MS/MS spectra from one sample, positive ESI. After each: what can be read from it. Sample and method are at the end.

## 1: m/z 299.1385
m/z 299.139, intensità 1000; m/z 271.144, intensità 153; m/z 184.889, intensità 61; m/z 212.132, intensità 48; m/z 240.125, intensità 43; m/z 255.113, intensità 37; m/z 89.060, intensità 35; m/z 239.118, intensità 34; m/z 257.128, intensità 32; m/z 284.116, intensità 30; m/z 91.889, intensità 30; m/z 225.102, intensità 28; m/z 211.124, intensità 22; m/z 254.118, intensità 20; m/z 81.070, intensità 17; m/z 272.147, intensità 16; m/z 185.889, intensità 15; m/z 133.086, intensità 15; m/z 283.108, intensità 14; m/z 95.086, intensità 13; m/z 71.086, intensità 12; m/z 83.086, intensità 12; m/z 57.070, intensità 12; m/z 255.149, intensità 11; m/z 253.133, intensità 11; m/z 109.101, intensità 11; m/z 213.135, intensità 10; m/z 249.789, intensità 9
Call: Best ion formula, uncertain: C17H19N2O3+. This scan alone may not settle the call. Eluted at 7.3 min.

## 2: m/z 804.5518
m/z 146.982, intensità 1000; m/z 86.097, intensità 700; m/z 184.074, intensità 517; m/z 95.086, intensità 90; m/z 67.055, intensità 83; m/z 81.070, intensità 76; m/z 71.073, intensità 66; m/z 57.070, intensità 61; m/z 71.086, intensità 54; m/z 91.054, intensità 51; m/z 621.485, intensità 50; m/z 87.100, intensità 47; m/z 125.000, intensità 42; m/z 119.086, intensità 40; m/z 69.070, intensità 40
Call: Ion C44H80NNaO8P+, likely [M+Na]+ of C44H80NO8P; structure open. Eluted at 7.4 min.

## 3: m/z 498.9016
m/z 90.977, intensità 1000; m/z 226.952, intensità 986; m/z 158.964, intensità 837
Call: Likely salt cluster ion: C7H3O10F6Na6+. Eluted at 7.2 min.

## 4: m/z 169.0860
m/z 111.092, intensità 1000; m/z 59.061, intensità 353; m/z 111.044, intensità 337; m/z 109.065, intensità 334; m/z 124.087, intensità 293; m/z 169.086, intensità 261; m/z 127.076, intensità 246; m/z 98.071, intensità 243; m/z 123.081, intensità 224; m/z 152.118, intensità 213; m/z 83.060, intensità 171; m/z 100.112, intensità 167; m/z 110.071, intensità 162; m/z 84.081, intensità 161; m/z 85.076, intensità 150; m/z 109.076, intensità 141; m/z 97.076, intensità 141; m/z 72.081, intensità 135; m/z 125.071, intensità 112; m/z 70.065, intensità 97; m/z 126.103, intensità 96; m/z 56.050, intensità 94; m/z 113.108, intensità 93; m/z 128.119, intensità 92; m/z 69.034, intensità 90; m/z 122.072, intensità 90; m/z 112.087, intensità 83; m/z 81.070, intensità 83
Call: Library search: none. No confident formula. Losses from the precursor: C2H2O to 127.076, CH2O2 to 123.081, C2H4O2 to 109.065. Fragments with one fitting formula: 127.076 C7H11O2+, 124.087 C6H10N3+, 123.081 C8H11O+, 111.092 C6H11N2+, 111.044 C6H7O2+, 109.065 C7H9O+, 98.071 C4H8N3+, 59.061 C2H7N2+. Eluted at 7.1 min.

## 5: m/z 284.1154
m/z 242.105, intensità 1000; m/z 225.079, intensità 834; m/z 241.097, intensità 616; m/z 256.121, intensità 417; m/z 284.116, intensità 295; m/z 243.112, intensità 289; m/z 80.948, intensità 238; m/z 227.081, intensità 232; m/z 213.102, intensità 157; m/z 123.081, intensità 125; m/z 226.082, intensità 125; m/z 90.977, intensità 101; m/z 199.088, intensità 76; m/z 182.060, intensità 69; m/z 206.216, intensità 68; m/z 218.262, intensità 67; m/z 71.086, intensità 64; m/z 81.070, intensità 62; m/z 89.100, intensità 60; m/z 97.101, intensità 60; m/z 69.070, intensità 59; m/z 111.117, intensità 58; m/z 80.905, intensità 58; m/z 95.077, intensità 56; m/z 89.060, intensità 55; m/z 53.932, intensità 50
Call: Best ion formula, uncertain: C14H14N5O2+. This scan alone may not settle the call. Eluted at 7.3 min.

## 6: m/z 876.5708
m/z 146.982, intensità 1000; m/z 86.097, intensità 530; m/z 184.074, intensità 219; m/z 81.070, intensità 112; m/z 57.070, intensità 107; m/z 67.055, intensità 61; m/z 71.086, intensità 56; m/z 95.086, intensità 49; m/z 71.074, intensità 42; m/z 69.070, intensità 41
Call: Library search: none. No confident formula. Fragments with one fitting formula: 86.097 C5H12N+, 81.070 C6H9+, 71.086 C5H11+, 67.055 C5H7+, 57.070 C4H9+. Eluted at 7.3 min.

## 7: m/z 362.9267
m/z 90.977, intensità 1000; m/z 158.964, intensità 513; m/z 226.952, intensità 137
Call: Likely salt cluster ion: C5H5O10Na6+. Eluted at 7.2 min.

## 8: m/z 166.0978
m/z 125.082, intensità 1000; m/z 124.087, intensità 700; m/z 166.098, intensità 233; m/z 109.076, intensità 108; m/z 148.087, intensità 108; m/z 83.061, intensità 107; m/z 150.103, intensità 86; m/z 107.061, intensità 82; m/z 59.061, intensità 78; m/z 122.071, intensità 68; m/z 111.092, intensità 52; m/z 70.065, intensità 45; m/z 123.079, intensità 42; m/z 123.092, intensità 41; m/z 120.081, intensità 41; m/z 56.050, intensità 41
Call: Ion C8H12N3O+, likely [M+H]+ of C8H11N3O; structure open. This scan alone may not settle the call. Eluted at 7.2 min.
Structure candidates for C8H11N3O [M+H]+, most likely first: N-(2,5-dimethylpyrimidin-4-yl)acetamide, CC(=O)Nc1nc(C)ncc1C (in silico) 0.08; CC(=O)Nc1cnc(C)nc1C (in silico) 0.04; CC(=O)Nc1nc(C)cnc1C (in silico) 0.03; other 0.85

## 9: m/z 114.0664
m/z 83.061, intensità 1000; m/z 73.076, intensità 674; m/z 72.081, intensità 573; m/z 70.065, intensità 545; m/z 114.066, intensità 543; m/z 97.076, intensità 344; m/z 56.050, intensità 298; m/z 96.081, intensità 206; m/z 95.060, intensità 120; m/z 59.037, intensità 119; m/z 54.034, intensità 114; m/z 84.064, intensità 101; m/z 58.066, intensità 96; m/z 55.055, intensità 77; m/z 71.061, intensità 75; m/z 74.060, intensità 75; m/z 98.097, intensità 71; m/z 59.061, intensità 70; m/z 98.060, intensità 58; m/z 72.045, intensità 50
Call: Best ion formula, uncertain: C4H8N3O+. The call may need more than this one scan. Eluted at 7.2 min.

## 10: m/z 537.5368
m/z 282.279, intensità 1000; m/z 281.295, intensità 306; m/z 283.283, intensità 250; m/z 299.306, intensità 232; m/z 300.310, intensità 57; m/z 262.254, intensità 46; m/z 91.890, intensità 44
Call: Tentatively N-[2-(hexadecanoylamino)ethyl]hexadecanamide, CCCCCCCCCCCCCCCC(=O)NCCNC(=O)CCCCCCCCCCCCCCC or a related isomer (C34H68N2O2, [M+H]+). Eluted at 7.3 min.
Structure candidates for C34H68N2O2 [M+H]+, most likely first: N-[2-(hexadecanoylamino)ethyl]hexadecanamide, CCCCCCCCCCCCCCCC(=O)NCCNC(=O)CCCCCCCCCCCCCCC 0.66; other 0.34

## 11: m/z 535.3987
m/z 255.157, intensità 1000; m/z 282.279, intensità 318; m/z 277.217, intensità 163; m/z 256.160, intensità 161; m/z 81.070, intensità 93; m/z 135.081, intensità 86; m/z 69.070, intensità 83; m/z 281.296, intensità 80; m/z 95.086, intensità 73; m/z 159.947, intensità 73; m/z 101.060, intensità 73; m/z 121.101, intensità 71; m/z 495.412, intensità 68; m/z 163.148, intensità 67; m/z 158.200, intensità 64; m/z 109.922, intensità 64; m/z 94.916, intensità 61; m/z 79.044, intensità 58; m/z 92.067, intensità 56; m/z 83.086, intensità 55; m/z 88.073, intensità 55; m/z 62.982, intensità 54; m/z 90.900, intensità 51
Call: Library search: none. No confident formula. Fragments with one fitting formula: 121.101 C9H13+, 101.060 C5H9O2+, 95.086 C7H11+, 83.086 C6H11+, 81.070 C6H9+, 69.070 C5H9+. Eluted at 7.1 min.

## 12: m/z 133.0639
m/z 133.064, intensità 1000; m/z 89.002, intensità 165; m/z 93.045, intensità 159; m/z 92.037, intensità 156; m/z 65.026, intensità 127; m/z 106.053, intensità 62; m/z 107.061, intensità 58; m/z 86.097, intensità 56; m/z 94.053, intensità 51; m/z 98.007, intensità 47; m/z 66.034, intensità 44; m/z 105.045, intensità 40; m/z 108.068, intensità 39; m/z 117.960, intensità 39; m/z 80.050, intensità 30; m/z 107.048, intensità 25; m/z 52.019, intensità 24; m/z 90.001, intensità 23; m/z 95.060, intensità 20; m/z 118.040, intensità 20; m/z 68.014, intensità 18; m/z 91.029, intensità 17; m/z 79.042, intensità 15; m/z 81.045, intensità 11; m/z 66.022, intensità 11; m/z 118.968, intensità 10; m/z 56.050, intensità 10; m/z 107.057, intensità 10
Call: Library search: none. No confident formula. Losses from the precursor: HCN to 106.053. Fragments with one fitting formula: 118.040 C6H4N3+, 105.045 C6H5N2+, 93.045 C5H5N2+, 91.029 C5H3N2+, 86.097 C5H12N+, 66.034 C4H4N+, 56.050 C3H6N+. Eluted at 7.3 min.

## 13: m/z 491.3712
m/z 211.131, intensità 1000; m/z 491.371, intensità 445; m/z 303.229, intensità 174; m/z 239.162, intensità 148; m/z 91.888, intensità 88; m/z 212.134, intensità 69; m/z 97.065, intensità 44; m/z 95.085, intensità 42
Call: Ion C28H52NaO5+, likely [M+Na]+ of C28H52O5; structure open. Another ion of the same compound would help confirm this. Eluted at 7.0 min.

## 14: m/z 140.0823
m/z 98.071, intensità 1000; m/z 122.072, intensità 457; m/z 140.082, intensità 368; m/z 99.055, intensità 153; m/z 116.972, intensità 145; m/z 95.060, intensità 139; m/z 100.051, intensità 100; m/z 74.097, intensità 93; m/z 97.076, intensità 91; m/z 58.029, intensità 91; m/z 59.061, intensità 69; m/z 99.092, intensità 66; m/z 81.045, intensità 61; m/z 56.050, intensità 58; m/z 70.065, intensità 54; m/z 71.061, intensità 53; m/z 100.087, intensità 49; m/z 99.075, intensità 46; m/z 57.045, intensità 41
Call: Ion C6H10N3O+, likely [M+H]+ of C6H9N3O; structure open. Eluted at 7.3 min.

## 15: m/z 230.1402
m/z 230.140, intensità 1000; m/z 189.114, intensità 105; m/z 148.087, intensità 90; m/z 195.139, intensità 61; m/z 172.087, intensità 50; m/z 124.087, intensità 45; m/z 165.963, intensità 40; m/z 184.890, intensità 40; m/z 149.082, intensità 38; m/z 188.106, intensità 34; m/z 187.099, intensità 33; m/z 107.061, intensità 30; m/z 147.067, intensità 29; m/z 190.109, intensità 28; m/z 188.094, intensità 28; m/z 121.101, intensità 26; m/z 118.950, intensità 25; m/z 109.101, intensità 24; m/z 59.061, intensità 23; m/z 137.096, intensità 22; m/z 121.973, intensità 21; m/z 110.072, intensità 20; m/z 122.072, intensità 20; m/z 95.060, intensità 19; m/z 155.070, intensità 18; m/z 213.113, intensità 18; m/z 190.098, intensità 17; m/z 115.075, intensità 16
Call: Best ion formula, uncertain: C12H16N5+. Eluted at 7.3 min.

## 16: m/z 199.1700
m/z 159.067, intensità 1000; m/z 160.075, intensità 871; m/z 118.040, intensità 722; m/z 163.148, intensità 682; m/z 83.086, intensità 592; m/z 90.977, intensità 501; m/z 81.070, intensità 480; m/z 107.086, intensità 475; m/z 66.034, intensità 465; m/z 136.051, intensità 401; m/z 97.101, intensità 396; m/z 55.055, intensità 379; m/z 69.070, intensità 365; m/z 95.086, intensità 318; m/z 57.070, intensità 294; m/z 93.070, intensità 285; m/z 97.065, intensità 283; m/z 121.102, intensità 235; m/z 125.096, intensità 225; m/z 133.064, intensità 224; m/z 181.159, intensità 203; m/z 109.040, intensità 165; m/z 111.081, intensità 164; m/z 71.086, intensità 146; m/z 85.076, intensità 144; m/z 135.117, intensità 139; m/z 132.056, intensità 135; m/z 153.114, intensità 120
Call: Ion formula C12H23O2+; adduct and structure open. Eluted at 7.4 min.

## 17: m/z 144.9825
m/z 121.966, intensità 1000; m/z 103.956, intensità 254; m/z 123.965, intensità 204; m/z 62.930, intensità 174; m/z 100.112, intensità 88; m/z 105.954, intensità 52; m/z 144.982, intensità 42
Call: Likely inorganic or metal-containing ion. Eluted at 7.2 min.

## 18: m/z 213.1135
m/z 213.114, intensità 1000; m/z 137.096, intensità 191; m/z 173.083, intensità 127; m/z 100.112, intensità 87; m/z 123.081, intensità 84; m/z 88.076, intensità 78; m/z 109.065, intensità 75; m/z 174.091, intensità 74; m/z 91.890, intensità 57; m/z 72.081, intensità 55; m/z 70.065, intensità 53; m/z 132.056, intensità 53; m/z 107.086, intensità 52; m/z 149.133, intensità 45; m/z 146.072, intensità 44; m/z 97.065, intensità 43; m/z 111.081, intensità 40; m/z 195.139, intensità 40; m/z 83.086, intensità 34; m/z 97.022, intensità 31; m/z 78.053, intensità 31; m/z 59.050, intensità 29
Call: Best ion formula, uncertain: C12H13N4+. This scan alone may not settle the call. Eluted at 7.1 min.

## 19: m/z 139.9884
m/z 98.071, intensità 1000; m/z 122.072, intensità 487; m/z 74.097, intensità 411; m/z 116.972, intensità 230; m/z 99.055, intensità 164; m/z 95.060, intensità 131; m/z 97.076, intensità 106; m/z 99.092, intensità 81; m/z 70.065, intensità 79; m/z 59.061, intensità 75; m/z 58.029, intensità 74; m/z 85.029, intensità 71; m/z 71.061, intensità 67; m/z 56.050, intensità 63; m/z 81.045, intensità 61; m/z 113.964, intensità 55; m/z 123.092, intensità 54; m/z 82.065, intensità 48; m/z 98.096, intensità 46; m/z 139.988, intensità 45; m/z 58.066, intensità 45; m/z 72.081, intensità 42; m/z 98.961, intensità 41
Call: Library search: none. No confident formula. Eluted at 7.1 min.

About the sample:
Organism or sample type: Homo sapiens
Mass spectrometer: Q Exactive
Study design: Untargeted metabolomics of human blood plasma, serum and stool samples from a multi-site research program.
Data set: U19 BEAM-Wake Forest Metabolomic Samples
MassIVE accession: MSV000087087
